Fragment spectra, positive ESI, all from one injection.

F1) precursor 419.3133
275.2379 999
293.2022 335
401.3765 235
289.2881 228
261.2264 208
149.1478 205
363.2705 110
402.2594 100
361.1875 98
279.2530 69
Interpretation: Ion formula probably C26H43O4+. Observed at 5369 s.

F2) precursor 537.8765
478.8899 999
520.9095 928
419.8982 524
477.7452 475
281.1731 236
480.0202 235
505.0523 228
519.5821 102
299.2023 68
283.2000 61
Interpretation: Reads as inorganic or metal-containing ion. This scan alone may not settle the call. (p = 0.78). Observed at 5324 s.

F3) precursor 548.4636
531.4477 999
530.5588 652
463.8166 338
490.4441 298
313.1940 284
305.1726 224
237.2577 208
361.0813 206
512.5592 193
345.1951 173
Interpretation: Ion formula probably C34H62NO4+. This scan alone may not settle the call. Much of the strong signal is not assigned to this ion. Observed at 5360 s.

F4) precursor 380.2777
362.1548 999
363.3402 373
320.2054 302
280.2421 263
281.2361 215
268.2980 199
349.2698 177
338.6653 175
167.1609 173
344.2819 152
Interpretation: Ion formula C22H38NO4+; adduct and structure open. This scan alone may not settle the call. Observed at 5390 s.

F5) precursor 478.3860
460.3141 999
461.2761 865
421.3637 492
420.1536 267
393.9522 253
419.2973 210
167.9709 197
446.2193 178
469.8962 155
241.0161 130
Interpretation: Ion formula probably C29H52NO4+. Observed at 5365 s.

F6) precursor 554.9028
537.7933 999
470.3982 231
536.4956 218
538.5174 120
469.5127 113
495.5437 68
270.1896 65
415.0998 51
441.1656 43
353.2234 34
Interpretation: Reads as inorganic or metal-containing ion. This scan alone may not settle the call. (p = 0.75). Observed at 5337 s.

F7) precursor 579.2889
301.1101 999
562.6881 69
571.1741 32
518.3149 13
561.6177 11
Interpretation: Ion formula probably C32H44NaO8+. This scan alone may not settle the call. Much of the strong signal is not assigned to this ion. Observed at 5366 s.

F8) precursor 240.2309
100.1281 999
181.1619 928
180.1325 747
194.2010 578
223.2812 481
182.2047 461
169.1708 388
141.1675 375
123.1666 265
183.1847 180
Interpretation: Ion formula probably C15H30NO+. This scan alone may not settle the call. Much of the strong signal is not assigned to this ion. Observed at 5349 s.

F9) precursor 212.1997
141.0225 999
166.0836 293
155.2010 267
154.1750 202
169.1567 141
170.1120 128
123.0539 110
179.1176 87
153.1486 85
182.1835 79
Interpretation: Ion formula probably C13H26NO+. Much of the strong signal is not assigned to this ion. Observed at 5397 s.

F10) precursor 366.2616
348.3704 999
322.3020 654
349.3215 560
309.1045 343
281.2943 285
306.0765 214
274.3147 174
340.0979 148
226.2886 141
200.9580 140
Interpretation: Ion formula probably C21H36NO4+. Much of the strong signal is not assigned to this ion. Observed at 5340 s.

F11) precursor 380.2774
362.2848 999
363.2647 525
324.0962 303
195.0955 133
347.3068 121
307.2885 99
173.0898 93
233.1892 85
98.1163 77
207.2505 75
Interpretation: Ion formula probably C22H38NO4+. Much of the strong signal is not assigned to this ion. Observed at 5325 s.

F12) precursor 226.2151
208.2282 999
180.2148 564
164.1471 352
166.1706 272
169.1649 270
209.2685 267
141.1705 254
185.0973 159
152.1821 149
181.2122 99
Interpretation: Ion formula probably C14H28NO+. Another ion of the same compound would help confirm this. Much of the strong signal is not assigned to this ion. Observed at 5358 s.

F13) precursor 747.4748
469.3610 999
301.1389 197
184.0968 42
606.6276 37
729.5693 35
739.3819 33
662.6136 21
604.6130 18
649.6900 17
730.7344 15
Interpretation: Ion formula probably C44H68NaO8+. This scan alone may not settle the call. (p = 0.78). Observed at 5376 s.
Assigned peaks: 469.3610: C29H50NaO3+ | 301.1389: C16H22NaO4+

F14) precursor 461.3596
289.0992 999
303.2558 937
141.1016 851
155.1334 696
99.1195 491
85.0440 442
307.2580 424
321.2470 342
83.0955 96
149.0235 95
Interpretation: Ion formula probably C29H49O4+. Another ion of the same compound would help confirm this. Much of the strong signal is not assigned to this ion. Observed at 5356 s.

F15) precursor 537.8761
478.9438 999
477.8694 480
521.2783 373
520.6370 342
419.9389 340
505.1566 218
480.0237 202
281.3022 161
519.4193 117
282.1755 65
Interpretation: Reads as inorganic or metal-containing ion. This scan alone may not settle the call. (p = 0.78). Observed at 5388 s.

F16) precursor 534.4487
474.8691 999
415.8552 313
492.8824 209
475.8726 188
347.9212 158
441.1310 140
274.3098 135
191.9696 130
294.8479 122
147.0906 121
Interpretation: Ion formula probably C33H60NO4+. This scan alone may not settle the call. Observed at 5345 s.

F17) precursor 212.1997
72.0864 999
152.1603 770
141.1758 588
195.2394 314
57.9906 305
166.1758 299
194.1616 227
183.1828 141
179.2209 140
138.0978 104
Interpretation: Ion formula probably C13H26NO+. Much of the strong signal is not assigned to this ion. Observed at 5332 s.

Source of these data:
Organism or sample type: Homo sapiens
Instrument: LTQ Orbitrap Velos
Preparation in this study: MPLEx chloroform/methanol extraction, lipid (organic) phase analysed by LC-MS/MS on LTQ Orbitrap Velos, HSS T3 column, positive mode.
This injection: treatment: mock infection; extract: MPLEx chloroform phase (lipids); method: lipidomics, positive mode, HSS T3 column, LTQ Orbitrap Velos; time: 12 h; material: primary human microvascular endothelial cells
Study: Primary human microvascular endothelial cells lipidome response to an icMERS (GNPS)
